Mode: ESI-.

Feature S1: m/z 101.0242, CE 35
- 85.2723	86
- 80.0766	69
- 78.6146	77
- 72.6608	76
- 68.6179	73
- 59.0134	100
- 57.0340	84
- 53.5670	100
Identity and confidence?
Best ion formula, uncertain: C4H5O3-. Some main peaks are unassigned, so the spectrum may be mixed. Retention time: 871 s.

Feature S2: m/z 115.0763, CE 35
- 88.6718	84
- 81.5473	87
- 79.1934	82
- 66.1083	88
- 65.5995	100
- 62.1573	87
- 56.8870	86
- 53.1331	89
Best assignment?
Composition C6H11O2-; not identified further. A better scan would help confirm this. Some main peaks are unassigned, so the spectrum may be mixed. The spectrum may be mixed. Retention time: 872 s.

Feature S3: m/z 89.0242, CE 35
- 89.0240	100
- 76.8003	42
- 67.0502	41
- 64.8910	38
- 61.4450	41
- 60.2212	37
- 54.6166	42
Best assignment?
Composition C3H5O3-; not identified further. A better scan would help confirm this. Some main peaks are unassigned, so the spectrum may be mixed. Retention time: 877 s.

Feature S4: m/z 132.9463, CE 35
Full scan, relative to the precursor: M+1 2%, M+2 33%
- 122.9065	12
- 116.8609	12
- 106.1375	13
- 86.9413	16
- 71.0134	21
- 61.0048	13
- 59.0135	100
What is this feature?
Precursor loses CH2O2 to 86.9413. Retention time: 871 s.

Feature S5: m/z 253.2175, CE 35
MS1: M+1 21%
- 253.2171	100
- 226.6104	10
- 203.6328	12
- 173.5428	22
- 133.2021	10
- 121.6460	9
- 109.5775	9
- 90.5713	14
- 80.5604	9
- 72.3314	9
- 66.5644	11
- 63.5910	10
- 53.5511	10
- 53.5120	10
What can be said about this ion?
Best ion formula, uncertain: C16H29O2-. A better scan would help confirm this. Retention time: 875 s.

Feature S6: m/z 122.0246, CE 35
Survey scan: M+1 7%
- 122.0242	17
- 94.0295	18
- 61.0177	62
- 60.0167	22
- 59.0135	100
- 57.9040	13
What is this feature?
Ion C6H4NO2-, likely [M-H]- of C6H5NO2; structure open. Retention time: 871 s.

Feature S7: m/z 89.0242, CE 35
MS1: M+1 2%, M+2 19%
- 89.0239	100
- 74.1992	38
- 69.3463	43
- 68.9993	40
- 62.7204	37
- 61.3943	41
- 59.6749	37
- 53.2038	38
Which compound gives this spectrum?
Composition C3H5O3-; not identified further. A better scan would help confirm this. Some main peaks are unassigned, so the spectrum may be mixed. Retention time: 871 s.

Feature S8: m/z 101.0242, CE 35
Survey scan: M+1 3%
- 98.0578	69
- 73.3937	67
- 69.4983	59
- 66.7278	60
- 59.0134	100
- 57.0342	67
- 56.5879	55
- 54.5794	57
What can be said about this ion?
Best ion formula, uncertain: C4H5O3-. Some main peaks are unassigned, so the spectrum may be mixed. Retention time: 877 s.

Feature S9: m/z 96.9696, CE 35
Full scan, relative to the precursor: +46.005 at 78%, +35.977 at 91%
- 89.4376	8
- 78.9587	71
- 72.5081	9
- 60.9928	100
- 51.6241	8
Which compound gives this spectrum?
Ion CH2ClO3-, likely [M-H]- of CH3ClO3; structure open. A better scan would help confirm this. Estimated probability 0.82. Retention time: 871 s.
Possible structures (probability): chloromethanetriol, OC(O)(O)Cl as [M-H]- 24%; Carbonic acid, O=C(O)O as [M+Cl]- 6%; other 70%
Fragment ions: m/z 78.9587 CClO2- (loss of H2O); m/z 60.9928 CHO3- (loss of HCl)

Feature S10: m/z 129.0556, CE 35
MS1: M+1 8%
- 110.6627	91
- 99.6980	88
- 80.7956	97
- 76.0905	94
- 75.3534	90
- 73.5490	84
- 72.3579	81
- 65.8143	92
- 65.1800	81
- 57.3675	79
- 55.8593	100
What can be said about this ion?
Best ion formula, uncertain: C6H9O3-. A better scan would help confirm this. Some main peaks are unassigned, so the spectrum may be mixed. Retention time: 874 s.

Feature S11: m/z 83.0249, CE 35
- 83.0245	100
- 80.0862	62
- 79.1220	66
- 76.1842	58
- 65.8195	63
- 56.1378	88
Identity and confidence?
Best ion formula, uncertain: C3H3N2O-. A better scan would help confirm this. Some main peaks are unassigned, so the spectrum may be mixed. Retention time: 875 s.

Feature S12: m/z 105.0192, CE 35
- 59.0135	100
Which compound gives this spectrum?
Composition C3H5O4-; not identified further. A better scan would help confirm this. Estimated probability 0.98. Retention time: 870 s.
Fragment ions: m/z 59.0135 C2H3O2- (loss of CH2O2)

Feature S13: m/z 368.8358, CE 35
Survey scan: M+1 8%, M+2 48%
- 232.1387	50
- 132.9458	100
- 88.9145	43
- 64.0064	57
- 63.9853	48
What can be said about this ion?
Reads as inorganic or metal-containing ion. Estimated probability 0.65. Retention time: 872 s.

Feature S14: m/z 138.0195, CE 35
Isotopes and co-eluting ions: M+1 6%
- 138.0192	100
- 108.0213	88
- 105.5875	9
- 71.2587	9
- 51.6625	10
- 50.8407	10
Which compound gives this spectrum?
Composition C6H4NO3-; not identified further. A better scan would help confirm this. Retention time: 876 s.

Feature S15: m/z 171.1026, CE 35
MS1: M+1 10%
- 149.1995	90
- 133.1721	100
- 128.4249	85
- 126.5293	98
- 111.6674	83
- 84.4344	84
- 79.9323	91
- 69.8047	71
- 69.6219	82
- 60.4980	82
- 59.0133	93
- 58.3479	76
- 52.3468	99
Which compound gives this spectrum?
Best ion formula, uncertain: C9H15O3-. Some main peaks are unassigned, so the spectrum may be mixed. Retention time: 878 s.

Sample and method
Sample origin: Vibrio cholerae
Instrument: Thermo Fusion Orbitrap
Study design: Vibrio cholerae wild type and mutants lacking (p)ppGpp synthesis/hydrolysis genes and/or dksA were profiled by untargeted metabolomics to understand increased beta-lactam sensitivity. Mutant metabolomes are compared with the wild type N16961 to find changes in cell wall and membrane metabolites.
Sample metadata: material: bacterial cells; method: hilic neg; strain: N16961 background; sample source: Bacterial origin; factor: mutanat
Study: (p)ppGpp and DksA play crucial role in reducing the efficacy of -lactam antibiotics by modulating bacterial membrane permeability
